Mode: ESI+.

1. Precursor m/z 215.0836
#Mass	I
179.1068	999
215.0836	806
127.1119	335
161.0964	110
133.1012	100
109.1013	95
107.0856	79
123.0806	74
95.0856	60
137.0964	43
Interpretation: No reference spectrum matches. Formula candidates: C11H16ClO2+ (score 0.58, explains 94%). Under C11H16ClO2+: peaks explained: 179.1068 C11H15O2+, 161.0964 C11H13O+, 137.0964 C9H13O+, 133.1012 C10H13+, 127.1119 C8H15O+, 123.0806 C8H11O+, 109.1013 C8H13+, 107.0856 C8H11+, 95.0856 C7H11+. Mass differences fit HCl to 179.1068. It comes off at 1042 s.

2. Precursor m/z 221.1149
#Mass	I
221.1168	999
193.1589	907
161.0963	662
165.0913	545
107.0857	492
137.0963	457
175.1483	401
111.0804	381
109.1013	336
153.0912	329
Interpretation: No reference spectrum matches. Formula: undetermined. By mass alone: 165.0913 C10H13O2+, 153.0912 C9H13O2+, 137.0963 C9H13O+, 111.0804 C7H11O+, 109.1013 C8H13+, 107.0857 C8H11+. It comes off at 1040 s.

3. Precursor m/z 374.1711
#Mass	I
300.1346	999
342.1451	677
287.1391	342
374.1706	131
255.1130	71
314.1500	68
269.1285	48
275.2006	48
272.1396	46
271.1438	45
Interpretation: Likely formula C19H23N3O5 ([M+H]+, ion C19H24N3O5+). It comes off at 1048 s.
Assigned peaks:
255.1130: C15H15N2O2+
269.1285: C16H17N2O2+
271.1438: C16H19N2O2+
272.1396: C15H18N3O2+
287.1391: C16H19N2O3+ (loss of C3H5NO2)
300.1346: C16H18N3O3+ (loss of C3H6O2)
314.1500: C17H20N3O3+ (loss of C2H4O2)
342.1451: C18H20N3O4+ (loss of CH4O)
374.1706: precursor

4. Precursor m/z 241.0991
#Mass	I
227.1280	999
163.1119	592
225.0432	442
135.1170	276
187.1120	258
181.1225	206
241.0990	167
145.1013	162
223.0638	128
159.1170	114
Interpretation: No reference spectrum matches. Formula: undetermined. By mass alone: 163.1119 C11H15O+, 159.1170 C12H15+, 145.1013 C11H13+, 135.1170 C10H15+. It comes off at 1043 s.

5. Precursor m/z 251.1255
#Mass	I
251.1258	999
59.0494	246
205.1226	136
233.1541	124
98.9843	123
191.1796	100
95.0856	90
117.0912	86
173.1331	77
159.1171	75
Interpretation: Best ion formula, uncertain: C12H20NaO4+. It comes off at 1038 s.
Assigned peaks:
59.0494: C3H7O+
95.0856: C7H11+
117.0912: C6H13O2+
159.1171: C12H15+ (loss of H5NaO4)
251.1258: precursor

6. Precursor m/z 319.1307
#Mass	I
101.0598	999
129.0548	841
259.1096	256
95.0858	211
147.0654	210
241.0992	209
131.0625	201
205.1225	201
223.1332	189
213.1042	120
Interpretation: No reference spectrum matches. Formula candidates: C14H24O6P+ (score 0.78, explains 94%); C19H20NaO3+ (score 0.12, explains 79%). Top candidate: [M+H]+ of C14H23O6P. Under C14H24O6P+: assigned ions: 259.1096 C12H20O4P+, 241.0992 C12H18O3P+, 223.1332 C13H19O3+, 205.1225 C13H17O2+, 129.0548 C6H9O3+, 101.0598 C5H9O2+, 95.0858 C7H11+. Mass differences fit C2H4O2 to 259.1096. It comes off at 1046 s.

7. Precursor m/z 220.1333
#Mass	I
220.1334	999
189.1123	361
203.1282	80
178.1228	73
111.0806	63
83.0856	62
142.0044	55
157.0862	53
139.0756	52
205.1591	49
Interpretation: Best ion formula, uncertain: C13H18NO2+. It comes off at 1038 s.

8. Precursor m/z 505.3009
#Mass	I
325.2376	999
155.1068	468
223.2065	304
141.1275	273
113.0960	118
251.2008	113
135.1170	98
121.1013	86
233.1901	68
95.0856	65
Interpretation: Best ion formula, uncertain: C25H45O10+. This ion alone may not settle the call. It comes off at 1036 s.
Assigned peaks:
95.0856: C7H11+
113.0960: C7H13O+
135.1170: C10H15+
141.1275: C9H17O+
155.1068: C9H15O2+
223.2065: C15H27O+
233.1901: C16H25O+
251.2008: C16H27O2+
325.2376: C19H33O4+

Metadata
Listed for the study as a whole: Synechococcus, environmental samples
MS platform: Q Exactive HF
Preparation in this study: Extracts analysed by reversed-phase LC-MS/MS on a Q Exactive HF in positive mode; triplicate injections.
Material: algae extract
Method: positive mode LC-MS/MS, Q Exactive HF
Project: DOM Interlab-LCMS 2021 - Lab24
